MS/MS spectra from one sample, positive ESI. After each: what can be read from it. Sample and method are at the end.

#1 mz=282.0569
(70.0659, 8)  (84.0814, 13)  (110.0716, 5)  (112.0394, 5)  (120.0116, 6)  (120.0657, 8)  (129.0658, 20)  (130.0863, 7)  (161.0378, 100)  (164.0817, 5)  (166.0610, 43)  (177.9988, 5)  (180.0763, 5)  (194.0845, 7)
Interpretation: By mass alone: 120.0657 C4H10NO3+, 84.0814 C5H10N+, 70.0659 C4H8N+. Formula candidates: C8H16N3O4S2+ (97% of fragment height). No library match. RT 573 s. Energy setting: 30.

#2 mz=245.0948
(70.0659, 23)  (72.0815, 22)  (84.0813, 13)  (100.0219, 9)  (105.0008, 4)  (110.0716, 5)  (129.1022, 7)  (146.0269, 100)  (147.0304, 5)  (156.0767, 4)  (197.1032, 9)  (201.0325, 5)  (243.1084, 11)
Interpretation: Formula candidates: C10H17N2O3S+ (69% of fragment height). Top candidate: [M+H]+ of C10H16N2O3S. If C10H17N2O3S+: assigned ions: 146.0269 C5H8NO2S+, 70.0659 C4H8N+. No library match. RT 586 s. Energy setting: 30.

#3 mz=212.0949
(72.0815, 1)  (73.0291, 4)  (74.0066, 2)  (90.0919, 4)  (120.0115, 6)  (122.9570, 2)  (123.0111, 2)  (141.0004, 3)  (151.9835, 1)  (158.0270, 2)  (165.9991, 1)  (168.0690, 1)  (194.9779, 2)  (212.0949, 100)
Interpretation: Assigned ions: 123.0111 C3H7O3S+, 90.0919 C4H12NO+, 73.0291 C3H5O2+. The ion is C7H18NO4S+. RT 558 s. Energy setting: 30.

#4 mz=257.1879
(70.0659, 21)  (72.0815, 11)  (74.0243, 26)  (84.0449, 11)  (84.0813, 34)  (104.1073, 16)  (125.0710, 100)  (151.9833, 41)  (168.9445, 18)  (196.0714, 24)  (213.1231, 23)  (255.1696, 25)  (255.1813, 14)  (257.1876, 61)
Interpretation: By mass alone: 125.0710 C6H9N2O+, 84.0813 C5H10N+, 74.0243 C2H4NO2+. Possible markers: 84.0813 (lysine or pipecolate immonium). Formula: undetermined. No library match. RT 544 s. Energy setting: 30.

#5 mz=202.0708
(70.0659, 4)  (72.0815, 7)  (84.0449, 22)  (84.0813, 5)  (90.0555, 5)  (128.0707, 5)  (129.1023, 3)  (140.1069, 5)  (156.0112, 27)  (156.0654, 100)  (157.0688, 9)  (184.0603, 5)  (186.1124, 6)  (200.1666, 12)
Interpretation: Precursor loses CH2O2 to 156.0654. Peaks explained: 156.0654 C7H10NO3+, 84.0449 C4H6NO+. Likely formula C8H11NO5 ([M+H]+, ion C8H12NO5+). RT 560 s. Energy setting: 30.
Chance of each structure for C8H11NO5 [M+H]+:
- 1-(1-carboxyethyl)-5-oxopyrrolidine-2-carboxylic acid, CC(C(=O)O)N1C(=O)CCC1C(=O)O 43%
- 1-(2-carboxyethyl)-5-oxopyrrolidine-2-carboxylic acid, O=C(O)CCN1C(=O)CCC1C(=O)O 5%
- none of these 52%

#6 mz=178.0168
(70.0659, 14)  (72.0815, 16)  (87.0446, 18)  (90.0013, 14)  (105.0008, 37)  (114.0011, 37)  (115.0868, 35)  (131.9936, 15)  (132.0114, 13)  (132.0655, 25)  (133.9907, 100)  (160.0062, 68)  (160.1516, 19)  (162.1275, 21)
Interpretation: Precursor loses H2O to 160.0062, CH2O2 + H2O to 114.0011. Peaks explained: 160.0062 C5H6NO3S+, 133.9907 C3H4NO3S+, 114.0011 C4H4NOS+, 105.0008 C3H5O2S+, 90.0013 C2H4NOS+, 87.0446 C4H7O2+. Tentative composition C5H8NO4S+. The spectrum may be mixed. RT 552 s. Energy setting: 30.
Chance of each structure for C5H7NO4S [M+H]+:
- Tidiacic, O=C(O)C1CSC(C(=O)O)N1 22%
- none of these 78%

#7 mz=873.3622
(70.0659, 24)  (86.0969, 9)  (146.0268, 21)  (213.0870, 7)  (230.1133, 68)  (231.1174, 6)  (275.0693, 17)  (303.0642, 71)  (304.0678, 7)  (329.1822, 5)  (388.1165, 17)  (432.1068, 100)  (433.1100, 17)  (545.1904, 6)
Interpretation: By mass alone: 86.0969 C5H12N+, 70.0659 C4H8N+. Possible markers: 70.0659 (proline immonium). Formula: undetermined. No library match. RT 557 s. Energy setting: 30.

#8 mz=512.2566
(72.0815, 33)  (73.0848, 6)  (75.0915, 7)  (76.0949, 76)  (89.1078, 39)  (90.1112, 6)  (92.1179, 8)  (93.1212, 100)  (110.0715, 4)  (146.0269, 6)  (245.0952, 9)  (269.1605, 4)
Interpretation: By mass alone: 89.1078 C4H13N2+, 75.0915 C3H11N2+, 72.0815 C4H10N+. Formula: undetermined. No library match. RT 586 s. Energy setting: 30.

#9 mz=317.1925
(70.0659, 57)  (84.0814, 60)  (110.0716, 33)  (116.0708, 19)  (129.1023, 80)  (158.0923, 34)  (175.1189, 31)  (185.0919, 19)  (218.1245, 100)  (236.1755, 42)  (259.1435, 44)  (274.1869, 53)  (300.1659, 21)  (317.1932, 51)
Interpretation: Precursor loses NH3 to 300.1659, HNCO to 274.1869. Formula candidates: C12H25N6O4+ (87% of fragment height). Top candidate: [M+H]+ of C12H24N6O4. If C12H25N6O4+: peaks explained: 274.1869 C11H24N5O3+, 218.1245 C7H16N5O3+, 158.0923 C6H12N3O2+, 129.1023 C6H13N2O+, 84.0814 C5H10N+, 70.0659 C4H8N+. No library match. RT 546 s. Energy setting: 30.

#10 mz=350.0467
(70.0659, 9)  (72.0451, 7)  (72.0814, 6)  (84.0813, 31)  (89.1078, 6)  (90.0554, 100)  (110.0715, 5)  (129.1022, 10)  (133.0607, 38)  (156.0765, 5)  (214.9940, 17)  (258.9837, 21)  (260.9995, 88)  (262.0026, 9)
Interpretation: Precursor loses C3H9NO2 to 258.9837. By mass alone: 129.1022 C6H13N2O+, 90.0554 C3H8NO2+, 84.0813 C5H10N+. Possible markers: 84.0813 (lysine or pipecolate immonium). Formula candidates: C11H16N3O6S2+ (93% of fragment height); C13H13N5O3PS+ (92% of fragment height). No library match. RT 570 s. Energy setting: 30.

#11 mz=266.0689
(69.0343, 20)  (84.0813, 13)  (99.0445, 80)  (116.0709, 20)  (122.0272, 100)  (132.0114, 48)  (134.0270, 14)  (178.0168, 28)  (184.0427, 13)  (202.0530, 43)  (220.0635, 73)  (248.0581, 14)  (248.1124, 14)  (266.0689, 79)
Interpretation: Precursor loses H2O to 248.0581, CH2O2 to 220.0635, CH2O2 + H2O to 202.0530, C5H8O4 to 134.0270. Fragments: 220.0635 C8H14NO4S+, 202.0530 C8H12NO3S+, 178.0168 C5H8NO4S+, 132.0114 C4H6NO2S+, 122.0272 C3H8NO2S+, 99.0445 C5H7O2+. Tentatively O=C(O)CCCC(NC(CS)C(=O)O)C(=O)O (C9H15NO6S, [M+H]+). RT 577 s. Energy setting: 30.
Chance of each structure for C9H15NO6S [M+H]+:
- O=C(O)CCCC(NC(CS)C(=O)O)C(=O)O 50%
- CC(C)(C(=O)O)C(O)C(=O)NC(CS)C(=O)O (in silico) 3%
- none of these 47%

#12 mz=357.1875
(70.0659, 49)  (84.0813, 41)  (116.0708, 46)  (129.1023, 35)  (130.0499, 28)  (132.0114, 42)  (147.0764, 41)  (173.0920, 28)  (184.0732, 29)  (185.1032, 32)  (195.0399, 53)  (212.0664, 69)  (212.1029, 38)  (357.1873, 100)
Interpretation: By mass alone: 147.0764 C5H11N2O3+, 116.0708 C5H10NO2+, 70.0659 C4H8N+. Possible markers: 70.0659 (proline immonium). Formula: undetermined. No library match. RT 543 s. Energy setting: 30.

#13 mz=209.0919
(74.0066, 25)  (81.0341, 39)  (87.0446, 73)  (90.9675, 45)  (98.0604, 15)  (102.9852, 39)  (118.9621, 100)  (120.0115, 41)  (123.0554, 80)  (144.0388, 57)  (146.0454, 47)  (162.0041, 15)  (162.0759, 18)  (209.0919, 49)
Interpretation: Tentative composition C10H13N2O3+. This scan alone may not settle the call. Some main peaks are unassigned, so the spectrum may be mixed. The spectrum may be mixed. RT 538 s. Energy setting: 30.

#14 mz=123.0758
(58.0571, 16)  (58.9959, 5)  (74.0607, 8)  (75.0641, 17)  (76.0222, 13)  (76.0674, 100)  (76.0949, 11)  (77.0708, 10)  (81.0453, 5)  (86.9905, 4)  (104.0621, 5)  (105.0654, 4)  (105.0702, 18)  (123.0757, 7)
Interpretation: By mass alone: 74.0607 C3H8NO+. Formula: undetermined. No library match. The spectrum may be mixed. RT 553 s. Energy setting: 30.

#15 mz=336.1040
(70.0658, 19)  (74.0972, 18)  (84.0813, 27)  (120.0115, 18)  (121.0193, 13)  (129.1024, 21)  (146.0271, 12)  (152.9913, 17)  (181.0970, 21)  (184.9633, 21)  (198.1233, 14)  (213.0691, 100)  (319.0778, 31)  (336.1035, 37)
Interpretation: Precursor loses NH3 to 319.0778. Formula candidates: C12H22N3O4S2+ (91% of fragment height). Top candidate: [M+H]+ of C12H21N3O4S2. If C12H22N3O4S2+: assigned ions: 319.0778 C12H19N2O4S2+, 213.0691 C9H13N2O2S+, 129.1024 C6H13N2O+, 84.0813 C5H10N+. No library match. RT 549 s. Energy setting: 30.

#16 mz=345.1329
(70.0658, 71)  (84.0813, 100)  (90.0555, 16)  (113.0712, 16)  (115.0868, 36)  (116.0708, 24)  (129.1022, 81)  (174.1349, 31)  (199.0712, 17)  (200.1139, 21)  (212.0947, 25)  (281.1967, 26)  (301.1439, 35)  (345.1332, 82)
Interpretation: Precursor loses CO2 to 301.1439. By mass alone: 129.1022 C6H13N2O+, 84.0813 C5H10N+, 70.0658 C4H8N+. Possible markers: 84.0813 (lysine or pipecolate immonium), 70.0658 (proline immonium). Formula candidates: C12H21N6O4S+ (95% of fragment height). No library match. RT 546 s. Energy setting: 30.

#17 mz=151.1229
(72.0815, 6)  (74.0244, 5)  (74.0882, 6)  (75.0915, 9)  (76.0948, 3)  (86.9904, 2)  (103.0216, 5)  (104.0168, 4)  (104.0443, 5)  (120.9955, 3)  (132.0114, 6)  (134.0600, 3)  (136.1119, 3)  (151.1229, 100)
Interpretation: Fragment formulas: 75.0915 C3H11N2+, 72.0815 C4H10N+. Tentative composition C9H15N2+. RT 541 s. Energy setting: 30.

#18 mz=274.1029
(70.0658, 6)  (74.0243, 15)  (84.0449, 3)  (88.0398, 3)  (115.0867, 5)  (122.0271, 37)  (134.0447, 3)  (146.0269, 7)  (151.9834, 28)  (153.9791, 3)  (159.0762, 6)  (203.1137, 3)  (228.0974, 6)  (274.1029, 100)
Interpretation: Precursor loses CH2O2 to 228.0974. By mass alone: 159.0762 C6H11N2O3+, 74.0243 C2H4NO2+, 70.0658 C4H8N+. Possible markers: 70.0658 (proline immonium). Formula: undetermined. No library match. RT 567 s. Energy setting: 30.

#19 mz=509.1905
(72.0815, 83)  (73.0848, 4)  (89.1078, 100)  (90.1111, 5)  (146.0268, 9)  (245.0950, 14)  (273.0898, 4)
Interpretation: By mass alone: 89.1078 C4H13N2+, 72.0815 C4H10N+. Formula: undetermined. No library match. The spectrum may be mixed. RT 581 s. Energy setting: 30.

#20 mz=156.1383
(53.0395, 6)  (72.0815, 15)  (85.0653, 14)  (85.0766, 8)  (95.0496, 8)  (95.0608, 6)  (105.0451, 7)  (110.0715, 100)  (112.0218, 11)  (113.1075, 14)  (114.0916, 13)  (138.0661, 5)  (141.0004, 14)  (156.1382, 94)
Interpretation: Main product ions: 114.0916 C6H12NO+, 85.0653 C5H9O+, 72.0815 C4H10N+, 53.0395 C4H5+. Tentative composition C9H18NO+. The spectrum may be mixed. RT 545 s. Energy setting: 30.

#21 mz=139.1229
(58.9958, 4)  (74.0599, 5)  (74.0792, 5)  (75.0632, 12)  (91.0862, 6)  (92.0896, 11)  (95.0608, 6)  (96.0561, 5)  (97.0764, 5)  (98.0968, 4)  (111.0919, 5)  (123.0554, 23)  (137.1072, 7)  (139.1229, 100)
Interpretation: Precursor loses C2H4 to 111.0919, C3H6 to 97.0764. The ion is C8H15N2+. This ion alone may not settle the call. RT 540 s. Energy setting: 30.

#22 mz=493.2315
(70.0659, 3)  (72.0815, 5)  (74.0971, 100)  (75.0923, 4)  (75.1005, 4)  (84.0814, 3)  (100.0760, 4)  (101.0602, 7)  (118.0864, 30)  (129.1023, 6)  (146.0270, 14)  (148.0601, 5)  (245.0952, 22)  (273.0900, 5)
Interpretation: By mass alone: 118.0864 C5H12NO2+, 101.0602 C5H9O2+, 74.0971 C4H12N+. Formula: undetermined. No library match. RT 583 s. Energy setting: 30.

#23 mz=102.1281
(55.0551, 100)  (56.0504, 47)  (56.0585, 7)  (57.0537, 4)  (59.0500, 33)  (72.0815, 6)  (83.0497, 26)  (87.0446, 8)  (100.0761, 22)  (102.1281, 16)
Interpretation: Tentative composition C6H16N+. The call may need more than this one scan. The spectrum may be mixed. RT 583 s. Energy setting: 30.

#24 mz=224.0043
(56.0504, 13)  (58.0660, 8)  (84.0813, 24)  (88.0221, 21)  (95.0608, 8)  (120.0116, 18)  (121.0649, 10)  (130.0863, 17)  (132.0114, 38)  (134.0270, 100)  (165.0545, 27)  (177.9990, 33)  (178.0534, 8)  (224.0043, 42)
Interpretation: Precursor loses CH2O2 to 177.9990. Likely formula C6H9NO4S2 ([M+H]+, ion C6H10NO4S2+). Likely class: Carboxylic acids and derivatives. RT 577 s. Energy setting: 30.
Chance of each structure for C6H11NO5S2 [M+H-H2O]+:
- 3-Mercaptolactate-cysteine disulfide, NC(CSSCC(O)C(=O)O)C(=O)O 14%
- none of these 86%

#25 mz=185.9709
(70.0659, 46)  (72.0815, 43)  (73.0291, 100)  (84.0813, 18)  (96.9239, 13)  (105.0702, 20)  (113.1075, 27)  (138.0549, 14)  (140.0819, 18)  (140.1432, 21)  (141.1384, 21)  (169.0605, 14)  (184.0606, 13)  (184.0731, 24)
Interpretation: Formula: undetermined. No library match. RT 570 s. Energy setting: 30.

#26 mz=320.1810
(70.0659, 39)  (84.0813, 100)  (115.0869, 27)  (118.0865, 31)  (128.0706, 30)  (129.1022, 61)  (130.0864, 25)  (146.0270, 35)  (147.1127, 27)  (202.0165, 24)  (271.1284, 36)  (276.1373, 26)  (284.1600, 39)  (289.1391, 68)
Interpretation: Precursor loses CH5N to 289.1391, 2 H2O to 284.1600. Fragments: 289.1391 C12H21N2O6+, 129.1022 C6H13N2O+, 84.0813 C5H10N+. Tentative composition C13H26N3O6+. RT 556 s. Energy setting: 30.

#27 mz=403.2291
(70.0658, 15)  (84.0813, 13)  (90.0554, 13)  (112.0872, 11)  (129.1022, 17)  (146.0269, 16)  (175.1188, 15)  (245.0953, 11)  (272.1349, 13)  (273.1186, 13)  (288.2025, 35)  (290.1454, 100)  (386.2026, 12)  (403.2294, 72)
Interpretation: Precursor loses NH3 to 386.2026. Fragment formulas: 290.1454 C10H20N5O5+, 288.2025 C12H26N5O3+, 175.1188 C6H15N4O2+, 129.1022 C6H13N2O+. Likely formula C16H30N6O6 ([M+H]+, ion C16H31N6O6+). RT 575 s. Energy setting: 30.
Chance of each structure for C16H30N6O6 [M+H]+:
- isoleucylaspartylarginine, CCC(C)C(N)C(=O)NC(CC(=O)O)C(=O)NC(CCCN=C(N)N)C(=O)O 37%
- leucylaspartylarginine, CC(C)CC(N)C(=O)NC(CC(=O)O)C(=O)NC(CCCN=C(N)N)C(=O)O 10%
- Asp-Arg-Ile, CCC(C)C(NC(=O)C(CCCN=C(N)N)NC(=O)C(N)CC(=O)O)C(=O)O 6%
- Ile-Arg-Asp, CCC(C)C(N)C(=O)NC(CCCN=C(N)N)C(=O)NC(CC(=O)O)C(=O)O 5%
- aspartylleucylarginine, CC(C)CC(NC(=O)C(N)CC(=O)O)C(=O)NC(CCCN=C(N)N)C(=O)O 3%
- none of these 39%

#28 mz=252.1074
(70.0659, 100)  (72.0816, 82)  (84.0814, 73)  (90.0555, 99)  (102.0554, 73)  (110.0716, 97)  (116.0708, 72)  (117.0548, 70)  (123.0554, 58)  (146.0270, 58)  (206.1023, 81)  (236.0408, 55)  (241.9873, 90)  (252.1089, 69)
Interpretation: Precursor loses CH2O2 to 206.1023, C6H10O5 to 90.0555. Tentative composition C9H18NO7+. The call may need more than this one scan. RT 549 s. Energy setting: 30.
Chance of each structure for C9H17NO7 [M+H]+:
- CC(NC(C=O)C(O)C(O)C(O)CO)C(=O)O 21%
- N-(1-deoxy-fructopyranos-1-yl)-alanine betaine, CC(NCC1(O)OCC(O)C(O)C1O)C(=O)O 9%
- N-(1-Deoxy-1-fructosyl)alanine, CC(NCC1(O)OC(CO)C(O)C1O)C(=O)O 7%
- none of these 63%

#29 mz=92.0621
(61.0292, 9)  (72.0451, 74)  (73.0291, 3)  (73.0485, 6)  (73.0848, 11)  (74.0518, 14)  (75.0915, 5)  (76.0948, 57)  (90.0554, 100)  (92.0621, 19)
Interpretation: Precursor loses H2O to 74.0518. Formula: undetermined. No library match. RT 579 s. Energy setting: 30.

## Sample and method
Organism: Mus musculus gut microbiota
Acquired on: Thermo Q Exactive Orbitrap
Study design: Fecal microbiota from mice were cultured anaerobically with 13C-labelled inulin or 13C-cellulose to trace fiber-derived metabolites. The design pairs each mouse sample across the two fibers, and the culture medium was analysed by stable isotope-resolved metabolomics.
Method: HILIC positive mode
Material: culture medium of fecal microbiota
Dose: 4 g/L
Treatment: 13C-cellulose
Time: 24 h
Dataset: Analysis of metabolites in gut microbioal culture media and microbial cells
